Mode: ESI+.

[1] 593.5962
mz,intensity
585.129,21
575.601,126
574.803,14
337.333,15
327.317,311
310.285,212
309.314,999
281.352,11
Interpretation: Tentatively CCCCCCCCCCCCCCCCCC(=O)NCCNC(=O)CCCCCCCCCCCCCCCCC or a related isomer (C38H76N2O2, [M+H]+). This scan alone may not settle the call. (p = 0.53). Eluted at 24.0 min.
Ranked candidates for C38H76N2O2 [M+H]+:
CCCCCCCCCCCCCCCCCC(=O)NCCNC(=O)CCCCCCCCCCCCCCCCC: 0.53
CC(C)CCCCCCCCCCCCCCC(=O)NCCNC(=O)CCCCCCCCCCCCCCC(C)C: 0.03
none of these: 0.44

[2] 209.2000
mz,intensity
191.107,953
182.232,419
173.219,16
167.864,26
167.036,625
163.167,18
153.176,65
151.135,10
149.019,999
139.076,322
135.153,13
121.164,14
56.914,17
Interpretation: Tentative composition C13H25N2+. This scan alone may not settle the call. Much of the strong signal is not assigned to this ion. Eluted at 24.1 min.

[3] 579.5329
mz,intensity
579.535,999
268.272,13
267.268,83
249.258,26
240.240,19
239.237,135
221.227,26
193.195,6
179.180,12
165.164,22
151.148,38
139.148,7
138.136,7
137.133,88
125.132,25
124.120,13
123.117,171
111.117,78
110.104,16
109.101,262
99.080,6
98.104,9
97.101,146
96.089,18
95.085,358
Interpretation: Tentative composition C37H71O4+. Eluted at 24.1 min.

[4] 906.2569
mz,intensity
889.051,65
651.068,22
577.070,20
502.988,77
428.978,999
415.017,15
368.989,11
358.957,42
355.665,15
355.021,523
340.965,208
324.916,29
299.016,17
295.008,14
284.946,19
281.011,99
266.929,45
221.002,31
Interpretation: Likely siloxane background ion. This scan alone may not settle the call. (p = 0.93). Eluted at 24.1 min.

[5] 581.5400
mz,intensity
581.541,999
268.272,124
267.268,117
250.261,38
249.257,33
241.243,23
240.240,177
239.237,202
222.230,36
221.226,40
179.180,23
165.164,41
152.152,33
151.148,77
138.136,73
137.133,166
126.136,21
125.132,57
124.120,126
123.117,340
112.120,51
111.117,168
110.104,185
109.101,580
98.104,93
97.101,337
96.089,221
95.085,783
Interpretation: Tentative composition C37H71O4+. Eluted at 24.2 min.

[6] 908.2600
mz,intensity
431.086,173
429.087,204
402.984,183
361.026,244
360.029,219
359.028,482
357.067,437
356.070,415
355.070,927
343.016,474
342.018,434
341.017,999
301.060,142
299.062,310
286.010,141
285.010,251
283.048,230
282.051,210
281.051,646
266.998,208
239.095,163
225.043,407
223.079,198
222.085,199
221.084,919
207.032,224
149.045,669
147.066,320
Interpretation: Small ions: 149.045 C5H9O5+, 147.066 C6H11O4+. No formula scored well. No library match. Eluted at 24.2 min.

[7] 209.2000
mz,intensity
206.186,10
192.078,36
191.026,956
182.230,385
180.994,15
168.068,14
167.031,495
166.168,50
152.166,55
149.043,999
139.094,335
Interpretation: Tentative composition C13H25N2+. This scan alone may not settle the call. Much of the strong signal is not assigned to this ion. Eluted at 24.5 min.

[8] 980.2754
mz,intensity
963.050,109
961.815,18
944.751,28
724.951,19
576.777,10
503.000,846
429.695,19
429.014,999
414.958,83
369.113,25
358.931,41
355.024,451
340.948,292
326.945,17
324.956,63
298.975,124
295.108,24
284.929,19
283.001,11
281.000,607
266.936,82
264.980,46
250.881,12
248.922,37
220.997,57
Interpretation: Likely siloxane background ion. This scan alone may not settle the call. (p = 0.93). Eluted at 24.6 min.

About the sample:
MS platform: LTQ Velos ETD
Study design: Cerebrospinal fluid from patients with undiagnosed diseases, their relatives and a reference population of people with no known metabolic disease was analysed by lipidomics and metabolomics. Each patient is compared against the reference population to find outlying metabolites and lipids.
Run type: pooled QC
Method: LC-MS/MS lipidomics, positive mode
Data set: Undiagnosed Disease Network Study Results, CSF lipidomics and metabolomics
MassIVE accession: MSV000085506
